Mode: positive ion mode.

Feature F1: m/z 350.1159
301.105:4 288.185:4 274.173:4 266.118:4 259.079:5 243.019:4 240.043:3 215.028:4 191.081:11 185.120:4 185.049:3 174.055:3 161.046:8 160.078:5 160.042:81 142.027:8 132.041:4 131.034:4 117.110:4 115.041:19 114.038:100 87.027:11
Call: Best ion formula, uncertain: C16H20N3O4S+. tR 3.6 min.

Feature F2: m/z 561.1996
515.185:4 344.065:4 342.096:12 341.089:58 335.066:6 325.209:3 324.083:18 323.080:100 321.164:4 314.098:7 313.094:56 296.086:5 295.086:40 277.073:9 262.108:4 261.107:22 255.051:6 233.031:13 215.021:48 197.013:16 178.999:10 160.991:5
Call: Likely formula C29H28F4N2O5 ([M+H]+, ion C29H29F4N2O5+). A better scan would help confirm this. tR 4.8 min.
Assigned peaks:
233.031 C12H4F3N2+
323.080 C16H11F4N2O+
Structure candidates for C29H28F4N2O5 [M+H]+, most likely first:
0.21 COCCCOC(=O)Cc1ccc(C)cc1OCc1cc(-c2ccnc(CN)c2F)c2occ(C(F)(F)F)c2c1
0.79 other

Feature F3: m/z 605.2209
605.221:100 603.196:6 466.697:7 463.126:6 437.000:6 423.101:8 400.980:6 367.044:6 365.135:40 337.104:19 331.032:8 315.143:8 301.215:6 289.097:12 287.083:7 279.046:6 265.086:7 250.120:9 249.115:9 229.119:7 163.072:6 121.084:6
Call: Tentatively Lyoniresinol 9'-glucoside, COc1cc(C2c3c(cc(OC)c(O)c3OC)CC(CO)C2COC2OC(CO)C(O)C(O)C2O)cc(OC)c1O or a related isomer (C28H38O13, [M+Na]+). A better scan would help confirm this. tR 3.4 min.
Assigned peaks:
163.072 C8H12NaO2+
229.119 C13H18NaO2+
250.120 C14H18O4+•
265.086 C17H13O3+
279.046 C11H12NaO7+
301.215 C20H29O2+
315.143 C15H23O7+
337.104 C18H18NaO5+
365.135 C20H22NaO5+
605.221 C28H38NaO13+ (precursor)
Structure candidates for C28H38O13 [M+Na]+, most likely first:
0.51 Lyoniresinol 9'-glucoside, COc1cc(C2c3c(cc(OC)c(O)c3OC)CC(CO)C2COC2OC(CO)C(O)C(O)C2O)cc(OC)c1O
0.49 other

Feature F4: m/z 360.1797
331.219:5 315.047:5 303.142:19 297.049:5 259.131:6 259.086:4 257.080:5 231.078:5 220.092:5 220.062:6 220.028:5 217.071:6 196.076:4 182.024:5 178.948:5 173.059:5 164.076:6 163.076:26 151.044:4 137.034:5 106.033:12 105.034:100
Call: Best ion formula, uncertain: C20H26NO5+. tR 3.1 min.
Assigned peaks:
105.034 C7H5O+
163.076 C10H11O2+
173.059 C11H9O2+
257.080 C15H13O4+
259.131 C16H19O3+

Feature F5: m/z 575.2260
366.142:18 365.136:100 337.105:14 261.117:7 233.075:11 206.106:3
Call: Best ion formula, uncertain: C31H36NaO9+. A better scan would help confirm this. tR 4.6 min.

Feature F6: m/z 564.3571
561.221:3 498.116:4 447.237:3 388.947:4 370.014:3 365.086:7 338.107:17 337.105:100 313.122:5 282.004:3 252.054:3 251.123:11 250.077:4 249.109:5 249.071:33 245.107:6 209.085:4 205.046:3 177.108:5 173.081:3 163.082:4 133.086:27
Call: Ion formula C24H54NO13+; adduct and structure open. A better scan would help confirm this. Some main peaks are unassigned, so the spectrum may be mixed. tR 3.5 min.

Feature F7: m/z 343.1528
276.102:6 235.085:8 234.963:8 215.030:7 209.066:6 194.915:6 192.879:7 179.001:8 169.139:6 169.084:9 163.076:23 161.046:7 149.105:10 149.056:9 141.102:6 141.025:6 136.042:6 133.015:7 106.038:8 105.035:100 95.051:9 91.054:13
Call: Best ion formula, uncertain: C20H23O5+. Some main peaks are unassigned, so the spectrum may be mixed. tR 5.0 min.

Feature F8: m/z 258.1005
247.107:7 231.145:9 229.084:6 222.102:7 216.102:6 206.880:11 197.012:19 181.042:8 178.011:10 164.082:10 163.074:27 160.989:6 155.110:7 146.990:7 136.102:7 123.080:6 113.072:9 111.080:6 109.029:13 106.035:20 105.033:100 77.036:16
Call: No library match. No formula scored well. Fragments with one fitting formula: 123.080 C8H11O+, 111.080 C7H11O+, 109.029 C6H5O2+. tR 4.8 min.

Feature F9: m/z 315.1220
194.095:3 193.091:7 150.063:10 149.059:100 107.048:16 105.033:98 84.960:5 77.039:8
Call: Likely Diethylene glycol dibenzoate, O=C(OCCOCCOC(=O)c1ccccc1)c1ccccc1 or a close isomer (C18H18O5, [M+H]+). Likely class: Benzene and substituted derivatives. tR 4.3 min.
Assigned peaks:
105.033 C7H5O+
107.048 C7H7O+
149.059 C9H9O2+
Structure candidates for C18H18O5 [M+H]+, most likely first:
0.47 Diethylene glycol dibenzoate, O=C(OCCOCCOC(=O)c1ccccc1)c1ccccc1
0.53 other

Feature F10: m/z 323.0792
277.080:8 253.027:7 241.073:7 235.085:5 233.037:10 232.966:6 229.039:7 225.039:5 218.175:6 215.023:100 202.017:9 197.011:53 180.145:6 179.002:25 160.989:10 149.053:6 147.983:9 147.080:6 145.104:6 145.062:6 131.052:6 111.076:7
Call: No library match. Tentative formulas, best first: C13H15N4O4S+, score 0.17. tR 4.9 min.

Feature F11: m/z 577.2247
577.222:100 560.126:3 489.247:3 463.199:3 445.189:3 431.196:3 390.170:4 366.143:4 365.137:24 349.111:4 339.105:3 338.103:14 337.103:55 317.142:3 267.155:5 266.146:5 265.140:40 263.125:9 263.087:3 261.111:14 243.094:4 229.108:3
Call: Best ion formula, uncertain: C27H38NaO12+. Another ion of the same compound would help confirm this. tR 3.8 min.
Assigned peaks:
229.108 C11H17O5+
261.111 C15H17O4+
263.125 C13H20NaO4+
265.140 C13H22NaO4+
267.155 C13H24NaO4+
317.142 C11H25O10+
337.103 C18H18NaO5+
365.137 C20H22NaO5+
577.222 C27H38NaO12+ (precursor)

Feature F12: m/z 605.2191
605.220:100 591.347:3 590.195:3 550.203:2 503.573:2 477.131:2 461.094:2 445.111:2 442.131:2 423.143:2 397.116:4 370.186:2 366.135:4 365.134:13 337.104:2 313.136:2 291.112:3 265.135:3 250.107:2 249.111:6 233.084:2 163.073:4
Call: Tentatively Lyoniresinol 9'-glucoside, COc1cc(C2c3c(cc(OC)c(O)c3OC)CC(CO)C2COC2OC(CO)C(O)C(O)C2O)cc(OC)c1O or a related isomer (C28H38O13, [M+Na]+). A better scan would help confirm this. tR 3.5 min.
Assigned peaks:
163.073 C8H12NaO2+
249.111 C14H17O4+
337.104 C18H18NaO5+
365.134 C20H22NaO5+
445.111 C20H22NaO10+
550.203 C27H34O12+•
590.195 C27H35NaO13+•
605.220 C28H38NaO13+ (precursor)
Structure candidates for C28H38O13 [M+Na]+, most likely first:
0.57 Lyoniresinol 9'-glucoside, COc1cc(C2c3c(cc(OC)c(O)c3OC)CC(CO)C2COC2OC(CO)C(O)C(O)C2O)cc(OC)c1O
0.43 other

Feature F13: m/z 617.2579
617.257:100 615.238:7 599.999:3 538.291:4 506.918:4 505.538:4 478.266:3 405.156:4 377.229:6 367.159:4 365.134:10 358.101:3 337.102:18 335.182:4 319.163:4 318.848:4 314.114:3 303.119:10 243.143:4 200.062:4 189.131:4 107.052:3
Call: Best ion formula, uncertain: C30H42NaO12+. A better scan would help confirm this. tR 4.5 min.

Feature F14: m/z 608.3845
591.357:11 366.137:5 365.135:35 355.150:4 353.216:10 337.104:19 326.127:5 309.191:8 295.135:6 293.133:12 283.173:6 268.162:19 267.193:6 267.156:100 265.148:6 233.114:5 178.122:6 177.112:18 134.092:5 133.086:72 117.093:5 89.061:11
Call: Best ion formula, uncertain: C26H58NO14+. A better scan would help confirm this. Some main peaks are unassigned, so the spectrum may be mixed. tR 3.6 min.

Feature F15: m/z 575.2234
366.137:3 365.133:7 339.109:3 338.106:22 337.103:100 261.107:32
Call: Best ion formula, uncertain: C31H36NaO9+. tR 4.7 min.
Assigned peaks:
337.103 C18H18NaO5+

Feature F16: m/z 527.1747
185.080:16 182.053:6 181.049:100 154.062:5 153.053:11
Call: Tentatively COc1cc(C(=O)OCC2OC(Oc3cc(OC)c(OC)c(OC)c3)C(O)C(O)C2O)cc(OC)c1O or a related isomer (C24H30O13, [M+H]+). Likely class: Tannins. tR 4.0 min.
Assigned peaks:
153.053 C8H9O3+
181.049 C9H9O4+
185.080 C9H13O4+
Structure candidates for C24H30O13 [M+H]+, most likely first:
0.12 COc1cc(C(=O)OCC2OC(Oc3cc(OC)c(OC)c(OC)c3)C(O)C(O)C2O)cc(OC)c1O
0.04 COc1cc(OC)c(OC2OC(COC(=O)c3cc(OC)c(O)c(OC)c3)C(O)C(O)C2O)c(OC)c1 (in silico)
0.84 other

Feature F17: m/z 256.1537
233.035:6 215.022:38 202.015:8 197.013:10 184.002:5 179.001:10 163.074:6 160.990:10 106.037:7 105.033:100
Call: Likely formula C13H18O4 ([M+NH4]+, ion C13H22NO4+). Likely class: Benzene and substituted derivatives. tR 4.9 min.
Assigned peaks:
105.033 C7H5O+
163.074 C10H11O2+

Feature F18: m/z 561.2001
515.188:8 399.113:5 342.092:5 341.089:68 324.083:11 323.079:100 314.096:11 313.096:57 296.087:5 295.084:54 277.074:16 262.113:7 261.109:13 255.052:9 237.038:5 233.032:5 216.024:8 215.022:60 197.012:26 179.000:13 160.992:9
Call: Best ion formula, uncertain: C29H29F4N2O5+. A better scan would help confirm this. tR 4.9 min.
Assigned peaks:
233.032 C12H4F3N2+
313.096 C15H13F4N2O+
Structure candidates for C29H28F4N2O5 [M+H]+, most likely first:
0.19 COCCCOC(=O)Cc1ccc(C)cc1OCc1cc(-c2ccnc(CN)c2F)c2occ(C(F)(F)F)c2c1
0.81 other

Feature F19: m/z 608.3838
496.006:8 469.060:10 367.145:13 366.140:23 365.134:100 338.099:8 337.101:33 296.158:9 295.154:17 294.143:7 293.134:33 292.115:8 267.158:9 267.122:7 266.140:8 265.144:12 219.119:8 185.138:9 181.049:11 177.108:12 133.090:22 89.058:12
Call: Best ion formula, uncertain: C26H58NO14+. A better scan would help confirm this. tR 3.6 min.

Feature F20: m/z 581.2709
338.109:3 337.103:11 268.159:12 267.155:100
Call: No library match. Tentative formulas, best first: C27H42N4O8P+, score 0.20. tR 3.6 min.

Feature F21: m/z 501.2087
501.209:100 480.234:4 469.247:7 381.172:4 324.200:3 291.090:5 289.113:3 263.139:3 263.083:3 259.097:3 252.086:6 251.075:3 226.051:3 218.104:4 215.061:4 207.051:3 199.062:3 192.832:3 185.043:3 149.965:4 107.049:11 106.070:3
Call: Best ion formula, uncertain: C25H34NaO9+. A better scan would help confirm this. tR 4.0 min.

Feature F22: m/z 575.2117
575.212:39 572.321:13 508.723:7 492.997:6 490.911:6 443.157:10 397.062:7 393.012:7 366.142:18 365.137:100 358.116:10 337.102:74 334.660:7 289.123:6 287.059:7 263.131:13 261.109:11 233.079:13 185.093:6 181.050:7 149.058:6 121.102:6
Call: Best ion formula, uncertain: C27H36NaO12+. A better scan would help confirm this. tR 3.5 min.

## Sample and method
Species: Homo sapiens
Acquired on: maXis
Study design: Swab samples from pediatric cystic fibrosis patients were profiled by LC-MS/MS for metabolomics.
Clinical group: pediatric cystic fibrosis
Method: maXis LC-MS/MS
Data set: Pediatric CF samples
